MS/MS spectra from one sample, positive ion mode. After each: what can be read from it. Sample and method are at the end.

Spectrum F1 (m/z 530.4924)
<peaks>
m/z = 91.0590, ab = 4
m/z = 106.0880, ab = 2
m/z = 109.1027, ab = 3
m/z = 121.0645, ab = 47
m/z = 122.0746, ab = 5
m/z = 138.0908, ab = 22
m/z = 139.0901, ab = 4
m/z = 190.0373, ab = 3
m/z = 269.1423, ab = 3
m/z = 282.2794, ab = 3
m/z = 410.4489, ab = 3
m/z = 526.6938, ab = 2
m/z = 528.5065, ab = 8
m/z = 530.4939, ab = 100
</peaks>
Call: [M+H]+ of C35H63NO2; a weak lead is N-[2-(4-hydroxyphenyl)ethyl]heptacosanamide, CCCCCCCCCCCCCCCCCCCCCCCCCCC(=O)NCCc1ccc(O)cc1 or something close to it. Estimated probability 0.69. It comes off at 10.1 min.
Ranked candidates for C35H63NO2 [M+H]+: N-[2-(4-hydroxyphenyl)ethyl]heptacosanamide, CCCCCCCCCCCCCCCCCCCCCCCCCCC(=O)NCCc1ccc(O)cc1 (0.21); something else (0.79)
Annotated peaks: m/z 530.4939 precursor; m/z 282.2794 C18H36NO+; m/z 138.0908 C8H12NO+; m/z 121.0645 C8H9O+

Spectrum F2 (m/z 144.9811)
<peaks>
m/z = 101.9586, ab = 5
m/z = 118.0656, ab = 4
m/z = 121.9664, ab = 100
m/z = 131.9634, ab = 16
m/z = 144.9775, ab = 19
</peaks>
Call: Likely inorganic or metal-containing ion. Estimated probability 0.65. It comes off at 10.3 min.

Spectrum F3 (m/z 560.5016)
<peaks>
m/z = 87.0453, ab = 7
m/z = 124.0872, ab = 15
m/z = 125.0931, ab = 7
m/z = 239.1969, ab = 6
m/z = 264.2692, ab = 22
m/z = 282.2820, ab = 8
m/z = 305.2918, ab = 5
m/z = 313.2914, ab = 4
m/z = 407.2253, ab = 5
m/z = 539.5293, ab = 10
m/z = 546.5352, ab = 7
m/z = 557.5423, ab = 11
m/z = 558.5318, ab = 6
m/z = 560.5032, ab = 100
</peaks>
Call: Ion formula C36H66NO3+; adduct and structure open. This scan alone may not settle the call. It comes off at 9.9 min.

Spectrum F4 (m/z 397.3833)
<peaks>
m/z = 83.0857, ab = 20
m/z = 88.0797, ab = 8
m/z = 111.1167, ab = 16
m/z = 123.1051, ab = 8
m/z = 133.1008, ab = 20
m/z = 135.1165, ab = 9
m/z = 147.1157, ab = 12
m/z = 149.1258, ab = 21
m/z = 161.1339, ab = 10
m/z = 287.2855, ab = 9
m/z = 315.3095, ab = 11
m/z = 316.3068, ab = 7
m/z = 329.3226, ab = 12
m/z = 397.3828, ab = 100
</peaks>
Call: Tentative composition C29H49+. It comes off at 10.1 min.

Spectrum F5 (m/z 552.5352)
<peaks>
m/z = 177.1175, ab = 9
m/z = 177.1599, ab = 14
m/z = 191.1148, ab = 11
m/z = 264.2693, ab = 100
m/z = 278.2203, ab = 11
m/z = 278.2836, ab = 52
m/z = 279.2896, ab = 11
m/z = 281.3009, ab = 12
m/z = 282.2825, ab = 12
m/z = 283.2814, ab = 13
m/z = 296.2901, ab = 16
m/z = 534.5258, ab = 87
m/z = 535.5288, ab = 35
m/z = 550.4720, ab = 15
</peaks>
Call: Ion formula C35H70NO3+; adduct and structure open. This scan alone may not settle the call. It comes off at 10.1 min.

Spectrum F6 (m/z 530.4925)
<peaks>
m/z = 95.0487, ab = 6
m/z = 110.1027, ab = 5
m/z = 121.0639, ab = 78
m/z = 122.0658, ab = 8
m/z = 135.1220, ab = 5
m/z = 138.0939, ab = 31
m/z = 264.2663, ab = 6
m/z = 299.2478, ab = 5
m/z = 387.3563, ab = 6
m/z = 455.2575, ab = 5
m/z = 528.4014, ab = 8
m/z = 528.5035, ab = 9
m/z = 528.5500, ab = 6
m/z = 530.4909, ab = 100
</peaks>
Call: Ion formula C35H64NO2+; adduct and structure open. Class: Phenols. This scan alone may not settle the call. Estimated probability 0.95. It comes off at 10.1 min.
Annotated peaks: m/z 530.4909 precursor; m/z 121.0639 C8H9O+; m/z 95.0487 C6H7O+

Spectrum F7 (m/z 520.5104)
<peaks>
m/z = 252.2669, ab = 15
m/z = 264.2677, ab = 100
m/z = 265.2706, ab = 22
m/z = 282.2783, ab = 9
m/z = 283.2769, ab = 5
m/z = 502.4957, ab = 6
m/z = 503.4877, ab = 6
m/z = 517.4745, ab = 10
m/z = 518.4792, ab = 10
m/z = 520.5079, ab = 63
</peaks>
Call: Ion formula C34H66NO2+; adduct and structure open. Class: Sphingolipids. This scan alone may not settle the call. Estimated probability 0.97. It comes off at 9.9 min.
Annotated peaks: m/z 520.5079 precursor; m/z 502.4957 C34H64NO+ (loss of H2O); m/z 282.2783 C18H36NO+; m/z 264.2677 C18H34N+

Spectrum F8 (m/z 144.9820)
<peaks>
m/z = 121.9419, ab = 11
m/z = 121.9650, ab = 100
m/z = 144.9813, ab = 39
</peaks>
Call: Tentative composition C2H7ClO3P+. This scan alone may not settle the call. Much of the strong signal is not assigned to this ion. It comes off at 10.1 min.

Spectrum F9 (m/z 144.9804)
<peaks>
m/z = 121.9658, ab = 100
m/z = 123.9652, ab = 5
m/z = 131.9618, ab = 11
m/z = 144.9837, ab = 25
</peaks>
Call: Likely inorganic or metal-containing ion. Estimated probability 0.80. It comes off at 10.0 min.

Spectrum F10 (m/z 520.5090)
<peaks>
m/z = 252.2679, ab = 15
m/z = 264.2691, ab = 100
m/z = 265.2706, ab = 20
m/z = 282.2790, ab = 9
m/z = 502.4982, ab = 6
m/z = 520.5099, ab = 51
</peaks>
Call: Ion formula C34H66NO2+; adduct and structure open. It comes off at 9.9 min.

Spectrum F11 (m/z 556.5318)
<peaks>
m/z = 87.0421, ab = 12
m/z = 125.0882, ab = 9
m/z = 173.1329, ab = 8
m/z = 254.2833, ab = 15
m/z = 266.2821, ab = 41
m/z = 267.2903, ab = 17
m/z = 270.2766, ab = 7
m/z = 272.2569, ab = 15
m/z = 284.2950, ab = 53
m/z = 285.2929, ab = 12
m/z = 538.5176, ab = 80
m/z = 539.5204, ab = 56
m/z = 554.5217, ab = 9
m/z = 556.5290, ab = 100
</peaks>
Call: Likely formula C34H69NO4 ([M+H]+, ion C34H70NO4+). This scan alone may not settle the call. Estimated probability 0.81. It comes off at 9.8 min.
Annotated peaks: m/z 556.5290 precursor; m/z 538.5176 C34H68NO3+ (loss of H2O); m/z 284.2950 C18H38NO+; m/z 272.2569 C16H34NO2+; m/z 254.2833 C17H36N+; m/z 173.1329 C13H17+

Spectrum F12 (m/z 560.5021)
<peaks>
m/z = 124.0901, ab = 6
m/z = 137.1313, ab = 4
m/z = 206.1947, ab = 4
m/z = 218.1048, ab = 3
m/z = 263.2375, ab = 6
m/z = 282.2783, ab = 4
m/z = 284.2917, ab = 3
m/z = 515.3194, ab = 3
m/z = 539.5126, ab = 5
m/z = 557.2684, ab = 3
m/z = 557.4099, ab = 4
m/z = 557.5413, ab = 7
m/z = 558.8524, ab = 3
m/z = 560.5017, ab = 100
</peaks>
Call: Tentative composition C36H66NO3+. This scan alone may not settle the call. It comes off at 9.9 min.

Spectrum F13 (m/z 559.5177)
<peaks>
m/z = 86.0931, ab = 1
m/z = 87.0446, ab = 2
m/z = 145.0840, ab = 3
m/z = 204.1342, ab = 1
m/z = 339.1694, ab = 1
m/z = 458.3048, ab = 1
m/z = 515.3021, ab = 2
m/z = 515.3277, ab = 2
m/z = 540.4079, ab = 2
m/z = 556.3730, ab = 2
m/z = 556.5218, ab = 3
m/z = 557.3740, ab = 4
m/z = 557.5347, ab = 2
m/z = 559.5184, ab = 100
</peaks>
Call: Tentative composition C34H68N2NaO2+. Another ion of the same compound would help confirm this. It comes off at 10.4 min.

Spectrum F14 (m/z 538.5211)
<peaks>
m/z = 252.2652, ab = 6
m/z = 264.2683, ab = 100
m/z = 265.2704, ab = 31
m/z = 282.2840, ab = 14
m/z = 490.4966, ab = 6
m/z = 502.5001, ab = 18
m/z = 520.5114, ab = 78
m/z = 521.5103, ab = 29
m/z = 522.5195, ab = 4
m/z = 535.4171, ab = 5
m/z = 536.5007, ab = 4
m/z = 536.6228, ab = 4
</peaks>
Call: Ion formula C34H68NO3+; adduct and structure open. This scan alone may not settle the call. It comes off at 9.8 min.

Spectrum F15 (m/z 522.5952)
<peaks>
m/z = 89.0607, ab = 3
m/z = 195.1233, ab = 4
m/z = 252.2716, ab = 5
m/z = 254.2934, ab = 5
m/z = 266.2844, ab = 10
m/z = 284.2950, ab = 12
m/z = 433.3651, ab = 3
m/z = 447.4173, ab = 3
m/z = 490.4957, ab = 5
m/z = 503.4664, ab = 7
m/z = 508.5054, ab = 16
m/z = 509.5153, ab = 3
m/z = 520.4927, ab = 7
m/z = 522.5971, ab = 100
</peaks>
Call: Tentative composition C36H76N+. This scan alone may not settle the call. It comes off at 9.8 min.

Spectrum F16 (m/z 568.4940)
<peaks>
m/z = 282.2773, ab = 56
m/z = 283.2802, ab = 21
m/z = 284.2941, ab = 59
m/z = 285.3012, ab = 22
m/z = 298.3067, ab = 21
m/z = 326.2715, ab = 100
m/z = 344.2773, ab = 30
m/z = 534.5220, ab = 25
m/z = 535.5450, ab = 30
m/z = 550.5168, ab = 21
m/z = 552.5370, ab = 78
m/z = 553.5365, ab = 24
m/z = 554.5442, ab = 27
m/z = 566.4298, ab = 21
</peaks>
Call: Tentative composition C34H66NO5+. It comes off at 9.8 min.

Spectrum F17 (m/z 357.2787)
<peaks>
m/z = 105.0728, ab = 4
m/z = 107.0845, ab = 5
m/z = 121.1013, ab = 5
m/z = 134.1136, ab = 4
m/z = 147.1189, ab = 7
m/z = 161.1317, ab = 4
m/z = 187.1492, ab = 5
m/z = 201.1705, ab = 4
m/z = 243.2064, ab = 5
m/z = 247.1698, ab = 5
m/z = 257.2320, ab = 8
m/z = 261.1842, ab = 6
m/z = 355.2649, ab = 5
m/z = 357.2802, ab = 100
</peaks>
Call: Low-mass fragments fit 161.1317 C12H17+, 121.1013 C9H13+. It comes off at 10.2 min.

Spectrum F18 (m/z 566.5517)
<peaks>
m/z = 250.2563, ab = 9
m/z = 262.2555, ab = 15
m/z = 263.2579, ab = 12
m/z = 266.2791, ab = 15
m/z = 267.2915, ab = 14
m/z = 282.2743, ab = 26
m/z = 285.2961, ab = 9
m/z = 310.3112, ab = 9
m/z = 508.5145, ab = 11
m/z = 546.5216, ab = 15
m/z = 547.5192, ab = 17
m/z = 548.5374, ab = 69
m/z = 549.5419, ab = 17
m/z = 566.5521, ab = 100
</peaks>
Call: A weak lead: Cer 36:1;O2, C36H71NO3, [M+H]+. It comes off at 10.2 min.

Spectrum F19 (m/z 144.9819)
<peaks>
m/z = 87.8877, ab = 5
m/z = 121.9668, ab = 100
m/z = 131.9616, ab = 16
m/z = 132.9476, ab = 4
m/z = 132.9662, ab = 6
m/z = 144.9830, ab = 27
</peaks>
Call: Likely inorganic or metal-containing ion. Estimated probability 0.80. It comes off at 10.4 min.

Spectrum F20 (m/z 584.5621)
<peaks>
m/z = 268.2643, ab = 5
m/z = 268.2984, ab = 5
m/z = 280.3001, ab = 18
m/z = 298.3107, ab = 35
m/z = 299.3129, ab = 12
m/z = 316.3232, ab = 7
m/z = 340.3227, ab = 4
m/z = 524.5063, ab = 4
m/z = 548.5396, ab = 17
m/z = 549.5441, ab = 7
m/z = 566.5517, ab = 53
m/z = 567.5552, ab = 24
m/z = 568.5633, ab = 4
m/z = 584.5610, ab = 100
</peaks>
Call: Ion formula C36H74NO4+; adduct and structure open. It comes off at 9.9 min.

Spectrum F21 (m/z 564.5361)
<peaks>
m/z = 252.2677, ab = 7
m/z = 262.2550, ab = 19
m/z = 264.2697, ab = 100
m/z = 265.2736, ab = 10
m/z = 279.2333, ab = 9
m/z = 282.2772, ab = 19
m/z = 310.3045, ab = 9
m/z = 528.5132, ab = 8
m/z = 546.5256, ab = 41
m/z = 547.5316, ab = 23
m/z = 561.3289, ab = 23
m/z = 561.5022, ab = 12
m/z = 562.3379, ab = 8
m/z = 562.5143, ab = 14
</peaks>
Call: Ion formula C36H70NO3+; adduct and structure open. It comes off at 10.0 min.

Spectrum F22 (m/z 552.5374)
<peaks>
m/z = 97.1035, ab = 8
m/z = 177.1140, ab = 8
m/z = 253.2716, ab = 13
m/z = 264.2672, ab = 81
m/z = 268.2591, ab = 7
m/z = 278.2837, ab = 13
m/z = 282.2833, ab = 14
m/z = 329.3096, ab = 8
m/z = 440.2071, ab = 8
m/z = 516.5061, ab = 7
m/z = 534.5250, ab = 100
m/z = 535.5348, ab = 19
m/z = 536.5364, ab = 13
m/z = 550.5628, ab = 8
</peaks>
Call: Ion formula C35H70NO3+; adduct and structure open. It comes off at 10.2 min.

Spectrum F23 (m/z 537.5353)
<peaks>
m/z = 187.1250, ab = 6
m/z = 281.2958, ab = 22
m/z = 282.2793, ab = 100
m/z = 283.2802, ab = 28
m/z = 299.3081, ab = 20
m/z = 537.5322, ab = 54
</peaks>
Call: Likely formula C34H68N2O2 ([M+H]+, ion C34H69N2O2+). This scan alone may not settle the call. Estimated probability 0.93. It comes off at 10.4 min.
Ranked candidates for C34H68N2O2 [M+H]+: N-[2-(hexadecanoylamino)ethyl]hexadecanamide, CCCCCCCCCCCCCCCC(=O)NCCNC(=O)CCCCCCCCCCCCCCC (0.45); something else (0.55)
Annotated peaks: m/z 537.5322 precursor; m/z 282.2793 C18H36NO+

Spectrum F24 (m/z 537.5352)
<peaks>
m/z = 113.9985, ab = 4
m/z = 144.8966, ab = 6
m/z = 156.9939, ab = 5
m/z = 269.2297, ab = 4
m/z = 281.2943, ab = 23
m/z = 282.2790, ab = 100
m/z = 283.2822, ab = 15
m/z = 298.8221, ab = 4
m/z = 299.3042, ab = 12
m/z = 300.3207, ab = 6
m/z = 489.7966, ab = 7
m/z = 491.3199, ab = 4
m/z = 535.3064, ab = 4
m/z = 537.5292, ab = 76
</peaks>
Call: Formula candidates: C34H69N2O2+, score 0.32. It comes off at 10.4 min.

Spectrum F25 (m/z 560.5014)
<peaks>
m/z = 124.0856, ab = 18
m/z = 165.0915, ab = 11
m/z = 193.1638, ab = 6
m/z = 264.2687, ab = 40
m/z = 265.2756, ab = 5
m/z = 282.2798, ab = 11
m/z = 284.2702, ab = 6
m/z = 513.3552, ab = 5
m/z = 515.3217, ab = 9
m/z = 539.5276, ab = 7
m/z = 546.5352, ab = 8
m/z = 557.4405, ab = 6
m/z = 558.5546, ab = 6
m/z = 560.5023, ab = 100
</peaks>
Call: Ion formula C36H66NO3+; adduct and structure open. This scan alone may not settle the call. It comes off at 9.9 min.

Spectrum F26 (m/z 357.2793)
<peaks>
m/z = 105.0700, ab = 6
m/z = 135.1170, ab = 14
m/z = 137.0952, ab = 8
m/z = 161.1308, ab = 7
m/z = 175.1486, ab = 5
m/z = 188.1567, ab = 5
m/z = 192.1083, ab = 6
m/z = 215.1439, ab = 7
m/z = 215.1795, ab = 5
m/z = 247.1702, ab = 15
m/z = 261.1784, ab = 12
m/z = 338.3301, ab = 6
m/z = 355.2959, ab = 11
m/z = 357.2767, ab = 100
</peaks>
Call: Tentative composition C24H37O2+. It comes off at 10.3 min.

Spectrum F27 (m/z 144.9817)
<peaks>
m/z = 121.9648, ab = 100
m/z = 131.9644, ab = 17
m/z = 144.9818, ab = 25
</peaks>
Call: Tentative composition C2H7ClO3P+. Much of the strong signal is not assigned to this ion. It comes off at 10.0 min.

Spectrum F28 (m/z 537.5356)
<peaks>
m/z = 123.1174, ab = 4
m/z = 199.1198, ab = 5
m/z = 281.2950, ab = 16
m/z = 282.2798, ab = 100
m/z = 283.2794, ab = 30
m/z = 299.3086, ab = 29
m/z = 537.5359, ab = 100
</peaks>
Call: Ion formula C34H69N2O2+; adduct and structure open. This scan alone may not settle the call. It comes off at 10.4 min.

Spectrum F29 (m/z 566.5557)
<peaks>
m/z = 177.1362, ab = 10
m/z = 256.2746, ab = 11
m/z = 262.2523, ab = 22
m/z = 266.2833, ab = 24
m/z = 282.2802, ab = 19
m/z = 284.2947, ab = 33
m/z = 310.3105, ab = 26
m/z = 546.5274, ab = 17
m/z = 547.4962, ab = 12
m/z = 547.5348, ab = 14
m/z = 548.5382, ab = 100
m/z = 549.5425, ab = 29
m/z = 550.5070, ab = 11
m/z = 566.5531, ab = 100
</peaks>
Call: No confident match or formula. It comes off at 10.2 min.

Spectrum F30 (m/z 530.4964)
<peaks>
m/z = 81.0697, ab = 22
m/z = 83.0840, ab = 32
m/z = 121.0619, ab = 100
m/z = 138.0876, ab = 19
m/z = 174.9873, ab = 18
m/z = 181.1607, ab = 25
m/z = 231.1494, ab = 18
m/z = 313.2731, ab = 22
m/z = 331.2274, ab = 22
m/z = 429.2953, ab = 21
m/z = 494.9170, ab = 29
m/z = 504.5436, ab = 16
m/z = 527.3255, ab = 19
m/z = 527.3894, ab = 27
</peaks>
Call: Low-mass fragments fit 81.0697 C6H9+. It comes off at 10.1 min.

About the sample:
Sample origin: Homo sapiens
MS platform: maXis
Study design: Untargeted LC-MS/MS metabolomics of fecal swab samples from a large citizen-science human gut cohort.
Material: feces
Extract: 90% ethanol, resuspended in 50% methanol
Title: AmericanGut3K dataset
MassIVE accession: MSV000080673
